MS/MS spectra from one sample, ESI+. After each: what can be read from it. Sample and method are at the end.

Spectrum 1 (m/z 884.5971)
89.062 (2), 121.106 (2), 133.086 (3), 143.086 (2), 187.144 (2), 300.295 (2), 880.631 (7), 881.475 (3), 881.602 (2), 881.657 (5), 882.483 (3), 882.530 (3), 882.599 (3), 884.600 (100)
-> Low-mass fragments fit 143.086 C11H11+, 133.086 C6H13O3+. Often a marker: 133.086 (polyethylene glycol unit); isomers are possible. Eluted at 6.7 min.

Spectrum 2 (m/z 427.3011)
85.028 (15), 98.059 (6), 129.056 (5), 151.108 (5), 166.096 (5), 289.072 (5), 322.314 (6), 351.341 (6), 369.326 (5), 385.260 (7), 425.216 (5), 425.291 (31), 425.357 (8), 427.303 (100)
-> Low-mass fragments fit 151.108 C5H15N2O3+, 85.028 C4H5O2+. Eluted at 7.5 min.

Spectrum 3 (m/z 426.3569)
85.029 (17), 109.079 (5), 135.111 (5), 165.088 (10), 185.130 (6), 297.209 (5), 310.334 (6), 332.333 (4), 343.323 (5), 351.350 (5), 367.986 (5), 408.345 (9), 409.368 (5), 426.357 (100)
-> Tentative composition C25H48NO4+. This scan alone may not settle the call. Eluted at 7.9 min.

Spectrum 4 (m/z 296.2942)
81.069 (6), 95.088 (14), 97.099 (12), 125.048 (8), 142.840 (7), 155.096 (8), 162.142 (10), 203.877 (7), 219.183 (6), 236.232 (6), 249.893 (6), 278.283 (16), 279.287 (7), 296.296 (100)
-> Tentative composition C19H38NO+. The call may need more than this one scan. Eluted at 8.3 min.

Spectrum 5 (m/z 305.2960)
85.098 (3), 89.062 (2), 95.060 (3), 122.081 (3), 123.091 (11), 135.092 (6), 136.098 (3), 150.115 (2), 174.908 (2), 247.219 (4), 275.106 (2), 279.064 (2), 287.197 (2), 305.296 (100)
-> Tentative composition C20H37N2+. This scan alone may not settle the call. Eluted at 8.7 min.

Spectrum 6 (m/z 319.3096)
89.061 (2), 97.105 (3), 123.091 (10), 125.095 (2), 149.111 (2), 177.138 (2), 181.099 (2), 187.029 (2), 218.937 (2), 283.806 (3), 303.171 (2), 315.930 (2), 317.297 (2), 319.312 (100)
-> Tentative composition C21H39N2+. This scan alone may not settle the call. Eluted at 8.9 min.

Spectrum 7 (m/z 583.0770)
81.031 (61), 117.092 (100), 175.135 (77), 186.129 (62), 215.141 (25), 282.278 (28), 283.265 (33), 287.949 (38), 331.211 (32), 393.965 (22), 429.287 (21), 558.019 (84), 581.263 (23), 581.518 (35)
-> Unassigned. Eluted at 9.0 min.

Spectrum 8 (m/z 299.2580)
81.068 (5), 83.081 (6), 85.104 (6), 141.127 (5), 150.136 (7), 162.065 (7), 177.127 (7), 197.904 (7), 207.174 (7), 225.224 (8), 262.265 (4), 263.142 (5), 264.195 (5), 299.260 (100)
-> Tentative composition C18H35O3+. Possibly formed in the source. Eluted at 9.5 min.

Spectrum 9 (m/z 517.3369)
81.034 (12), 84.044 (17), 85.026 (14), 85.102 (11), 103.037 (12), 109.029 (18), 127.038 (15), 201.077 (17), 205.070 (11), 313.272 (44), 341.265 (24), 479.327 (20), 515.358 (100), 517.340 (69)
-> Low-mass fragments fit 109.029 C6H5O2+, 85.102 C6H13+, 84.044 C4H6NO+, 81.034 C5H5O+. Often a marker: 84.044 (glutamate or glutamine fragment); isomers are possible. Eluted at 9.8 min.

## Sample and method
Species: Homo sapiens
Acquired on: maXis impact HD
Preparation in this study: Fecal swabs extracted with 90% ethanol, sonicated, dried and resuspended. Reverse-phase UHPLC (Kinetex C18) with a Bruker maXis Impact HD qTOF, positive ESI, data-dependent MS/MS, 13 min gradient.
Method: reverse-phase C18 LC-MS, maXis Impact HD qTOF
Extract: 90% ethanol-water
Material: stool (fecal swab)
Project: American Gut Phase 1 - Metabolomics
